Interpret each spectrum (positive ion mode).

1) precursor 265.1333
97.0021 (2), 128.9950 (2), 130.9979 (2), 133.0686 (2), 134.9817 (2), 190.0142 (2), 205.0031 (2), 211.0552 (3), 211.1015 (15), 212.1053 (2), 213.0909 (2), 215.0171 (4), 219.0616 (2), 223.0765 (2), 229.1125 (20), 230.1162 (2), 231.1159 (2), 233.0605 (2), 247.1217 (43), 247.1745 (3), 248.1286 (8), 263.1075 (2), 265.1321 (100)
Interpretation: Tentative composition C17H17N2O+. This scan alone may not settle the call. Observed at 368 s.

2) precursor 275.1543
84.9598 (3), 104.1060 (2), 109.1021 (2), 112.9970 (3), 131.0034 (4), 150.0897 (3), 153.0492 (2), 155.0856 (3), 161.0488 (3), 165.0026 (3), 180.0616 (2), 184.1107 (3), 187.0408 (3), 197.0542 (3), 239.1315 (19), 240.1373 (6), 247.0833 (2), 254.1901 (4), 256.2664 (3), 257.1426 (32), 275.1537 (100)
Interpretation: Neutral losses: H2O to 257.1426. Small ions: 155.0856 C12H11+. Observed at 423 s.

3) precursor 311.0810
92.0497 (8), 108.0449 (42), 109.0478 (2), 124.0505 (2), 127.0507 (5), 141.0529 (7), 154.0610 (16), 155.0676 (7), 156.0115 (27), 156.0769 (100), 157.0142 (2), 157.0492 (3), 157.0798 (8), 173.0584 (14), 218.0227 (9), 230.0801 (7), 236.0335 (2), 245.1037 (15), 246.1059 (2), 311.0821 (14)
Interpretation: [M+H]+ of C12H14N4O4S, probably Sulfadimethoxine, COc1cc(NS(=O)(=O)c2ccc(N)cc2)nc(OC)n1. Class: Benzene and substituted derivatives. (p = 0.79). Observed at 231 s.
Assigned peaks: 311.0821 = C12H15N4O4S+ precursor; 245.1037 = C12H13N4O2+ (loss of H2O2S); 218.0227 = C6H8N3O4S+ from *S(=O)(=O)Nc1cc(OC)nc(OC)n1; 173.0584 = C9H7N3O+•; 156.0769 = C6H10N3O2+ from *Nc1cc(OC)nc(OC)n1; 156.0115 = C6H6NO2S+ from *S(=O)(=O)c1ccc(N)cc1; 154.0610 = C6H8N3O2+ from *Nc1cc(OC)nc(OC)n1; 127.0507 = C5H7N2O2+; 108.0449 = C6H6NO+; 92.0497 = C6H6N+ from *c1ccc(N)cc1
Structure candidates for C12H14N4O4S [M+H]+, most likely first: 0.79 Sulfadimethoxine, COc1cc(NS(=O)(=O)c2ccc(N)cc2)nc(OC)n1; 0.09 sulphamoprine, COc1cc(OC)nc(NS(=O)(=O)c2ccc(N)cc2)n1; 0.05 Sulfadoxine, COc1ncnc(NS(=O)(=O)c2ccc(N)cc2)c1OC; 0.07 other

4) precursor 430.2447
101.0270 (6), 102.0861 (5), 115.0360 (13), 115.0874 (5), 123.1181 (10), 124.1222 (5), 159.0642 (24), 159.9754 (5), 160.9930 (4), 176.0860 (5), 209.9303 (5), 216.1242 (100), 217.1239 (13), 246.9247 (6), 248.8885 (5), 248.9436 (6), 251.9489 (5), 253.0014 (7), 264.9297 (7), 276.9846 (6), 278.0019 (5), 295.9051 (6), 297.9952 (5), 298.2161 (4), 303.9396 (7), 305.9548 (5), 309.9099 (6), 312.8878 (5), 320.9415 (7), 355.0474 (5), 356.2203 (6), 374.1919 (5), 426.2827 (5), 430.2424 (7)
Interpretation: Tentative composition C21H36NO8+. This scan alone may not settle the call. (p = 0.75). Observed at 207 s.
Assigned peaks: 430.2424 = C21H36NO8+ precursor; 298.2161 = C20H28NO+; 216.1242 = C10H18NO4+; 159.0642 = C7H11O4+

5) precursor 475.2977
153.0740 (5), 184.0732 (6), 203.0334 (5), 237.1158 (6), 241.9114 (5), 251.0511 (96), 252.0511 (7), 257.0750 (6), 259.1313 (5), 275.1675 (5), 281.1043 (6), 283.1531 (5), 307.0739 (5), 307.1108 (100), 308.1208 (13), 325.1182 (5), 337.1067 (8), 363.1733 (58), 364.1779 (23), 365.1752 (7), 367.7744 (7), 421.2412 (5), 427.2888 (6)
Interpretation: Tentatively bis(2,4-ditert-butylphenyl) hydrogen phosphate, CC(C)(C)c1ccc(OP(=O)(O)Oc2ccc(C(C)(C)C)cc2C(C)(C)C)c(C(C)(C)C)c1 (C28H43O4P, [M+H]+). Class: Organic phosphoric acids and derivatives. This scan alone may not settle the call. (p = 0.54). Observed at 496 s.
Assigned peaks: 363.1733 = C20H28O4P+; 307.1108 = C16H20O4P+
Structure candidates for C28H43O4P [M+H]+, most likely first: 0.54 bis(2,4-ditert-butylphenyl) hydrogen phosphate, CC(C)(C)c1ccc(OP(=O)(O)Oc2ccc(C(C)(C)C)cc2C(C)(C)C)c(C(C)(C)C)c1; 0.46 other

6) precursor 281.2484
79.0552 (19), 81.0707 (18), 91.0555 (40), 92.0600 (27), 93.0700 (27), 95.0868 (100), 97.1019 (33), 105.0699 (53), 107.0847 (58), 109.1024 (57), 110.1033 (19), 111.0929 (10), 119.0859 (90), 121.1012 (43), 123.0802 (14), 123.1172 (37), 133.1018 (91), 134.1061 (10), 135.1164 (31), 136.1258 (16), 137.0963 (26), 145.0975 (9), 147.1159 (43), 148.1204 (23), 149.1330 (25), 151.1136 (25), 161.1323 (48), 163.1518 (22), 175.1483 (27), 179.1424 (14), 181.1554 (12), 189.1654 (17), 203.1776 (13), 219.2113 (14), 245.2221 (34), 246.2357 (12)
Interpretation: The ion is C18H33O2+. This scan alone may not settle the call. (p = 0.97). Observed at 487 s.
Assigned peaks: 219.2113 = C16H27+ (loss of C2H6O2); 179.1424 = C12H19O+; 149.1330 = C11H17+; 147.1159 = C11H15+; 137.0963 = C9H13O+; 135.1164 = C10H15+; 133.1018 = C10H13+; 123.1172 = C9H15+; 123.0802 = C8H11O+; 121.1012 = C9H13+; 119.0859 = C9H11+; 107.0847 = C8H11+; 105.0699 = C8H9+; 97.1019 = C7H13+; 93.0700 = C7H9+; 81.0707 = C6H9+; 79.0552 = C6H7+

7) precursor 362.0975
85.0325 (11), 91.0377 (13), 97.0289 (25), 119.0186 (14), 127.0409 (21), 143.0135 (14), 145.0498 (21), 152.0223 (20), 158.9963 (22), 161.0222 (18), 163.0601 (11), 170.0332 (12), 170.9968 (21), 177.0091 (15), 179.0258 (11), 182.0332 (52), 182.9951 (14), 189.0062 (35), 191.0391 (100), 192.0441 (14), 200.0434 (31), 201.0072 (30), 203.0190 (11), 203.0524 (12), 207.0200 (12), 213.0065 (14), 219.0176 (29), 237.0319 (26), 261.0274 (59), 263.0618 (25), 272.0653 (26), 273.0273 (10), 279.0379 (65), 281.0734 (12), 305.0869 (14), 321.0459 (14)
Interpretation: Neutral losses: C6H10O5 to 200.0434, C6H12O6 to 182.0332. Small ions: 97.0289 C5H5O2+. Observed at 22 s.

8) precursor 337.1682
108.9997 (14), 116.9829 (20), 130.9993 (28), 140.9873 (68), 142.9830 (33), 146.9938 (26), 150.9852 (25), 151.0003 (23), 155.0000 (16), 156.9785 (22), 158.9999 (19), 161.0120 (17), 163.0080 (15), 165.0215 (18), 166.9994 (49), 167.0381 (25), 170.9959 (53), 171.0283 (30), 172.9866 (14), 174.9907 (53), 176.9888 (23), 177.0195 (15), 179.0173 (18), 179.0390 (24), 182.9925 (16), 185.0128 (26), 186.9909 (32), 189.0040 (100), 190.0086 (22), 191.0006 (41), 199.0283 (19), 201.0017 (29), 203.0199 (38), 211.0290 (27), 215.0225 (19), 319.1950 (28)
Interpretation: Likely metal adduct ion. (p = 0.71). Observed at 489 s.

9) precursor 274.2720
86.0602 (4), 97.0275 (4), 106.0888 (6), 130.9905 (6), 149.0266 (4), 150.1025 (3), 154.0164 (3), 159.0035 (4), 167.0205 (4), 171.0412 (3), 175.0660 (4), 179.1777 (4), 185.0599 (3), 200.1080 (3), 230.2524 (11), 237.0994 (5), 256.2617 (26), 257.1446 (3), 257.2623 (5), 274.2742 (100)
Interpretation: Neutral losses: H2O to 256.2617. Observed at 318 s.

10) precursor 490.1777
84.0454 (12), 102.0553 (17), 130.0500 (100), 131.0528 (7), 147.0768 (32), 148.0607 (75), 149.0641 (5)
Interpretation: Reads as magnesium adduct ion (MgC17H30N4O11+). (p = 0.56). Observed at 18 s.

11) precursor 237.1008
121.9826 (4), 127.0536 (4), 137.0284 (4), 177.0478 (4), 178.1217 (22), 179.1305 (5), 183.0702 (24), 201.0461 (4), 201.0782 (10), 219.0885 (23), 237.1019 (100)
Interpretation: Tentative composition C15H13N2O+. This scan alone may not settle the call. Observed at 308 s.

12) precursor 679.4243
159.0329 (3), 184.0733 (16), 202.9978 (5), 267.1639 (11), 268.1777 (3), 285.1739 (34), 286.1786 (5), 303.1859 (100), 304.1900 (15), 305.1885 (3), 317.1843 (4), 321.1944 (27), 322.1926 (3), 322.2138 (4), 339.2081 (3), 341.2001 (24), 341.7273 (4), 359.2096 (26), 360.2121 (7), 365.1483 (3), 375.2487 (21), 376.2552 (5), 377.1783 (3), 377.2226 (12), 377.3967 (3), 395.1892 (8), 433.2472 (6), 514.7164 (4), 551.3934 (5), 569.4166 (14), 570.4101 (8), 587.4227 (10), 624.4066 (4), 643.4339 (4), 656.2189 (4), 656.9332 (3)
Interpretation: Tentative composition C34H63O13+. Another ion of the same compound would help confirm this. Some main peaks are unassigned, so the spectrum may be mixed. Observed at 437 s.

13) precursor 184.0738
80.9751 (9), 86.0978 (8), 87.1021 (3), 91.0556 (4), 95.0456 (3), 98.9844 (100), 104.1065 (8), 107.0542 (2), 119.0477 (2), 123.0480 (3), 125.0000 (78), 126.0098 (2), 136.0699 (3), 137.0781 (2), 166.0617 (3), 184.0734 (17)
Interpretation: The ion is C5H15NO4P+. This scan alone may not settle the call. (p = 0.92). Observed at 19 s.
Assigned peaks: 184.0734 = C5H15NO4P+ precursor; 125.0000 = C2H6O4P+ (loss of C3H9N); 104.1065 = C5H14NO+ (loss of HPO3); 98.9844 = H4O4P+ (loss of C5H11N)

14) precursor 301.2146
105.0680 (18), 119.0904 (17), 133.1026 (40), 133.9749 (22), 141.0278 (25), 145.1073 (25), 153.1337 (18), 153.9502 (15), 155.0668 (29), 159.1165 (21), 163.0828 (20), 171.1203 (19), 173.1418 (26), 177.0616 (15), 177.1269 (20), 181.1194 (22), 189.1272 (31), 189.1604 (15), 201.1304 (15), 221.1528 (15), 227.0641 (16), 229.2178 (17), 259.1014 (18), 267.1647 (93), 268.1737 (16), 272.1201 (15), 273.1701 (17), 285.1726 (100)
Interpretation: Tentative composition C18H30NaO2+. This scan alone may not settle the call. Some main peaks are unassigned, so the spectrum may be mixed. Observed at 463 s.

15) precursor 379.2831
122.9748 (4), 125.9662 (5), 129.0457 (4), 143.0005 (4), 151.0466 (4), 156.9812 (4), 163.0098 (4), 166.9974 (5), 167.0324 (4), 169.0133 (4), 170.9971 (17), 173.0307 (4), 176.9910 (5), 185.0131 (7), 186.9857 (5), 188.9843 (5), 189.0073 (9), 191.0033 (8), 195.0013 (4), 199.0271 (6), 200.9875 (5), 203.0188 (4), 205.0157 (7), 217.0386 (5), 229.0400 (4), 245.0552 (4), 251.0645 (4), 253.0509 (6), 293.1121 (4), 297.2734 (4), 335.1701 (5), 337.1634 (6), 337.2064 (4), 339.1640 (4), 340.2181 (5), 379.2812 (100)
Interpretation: Tentative composition C21H40NaO4+. Another ion of the same compound would help confirm this. Observed at 486 s.

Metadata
Organism or sample type: Homo sapiens
Mass spectrometer: maXis
Run details: clinical group: healthy; extract: methanol-water (4:1); method: positive ESI, C18 RP-UPLC, maXis Impact, 10 uL injection; material: breast milk
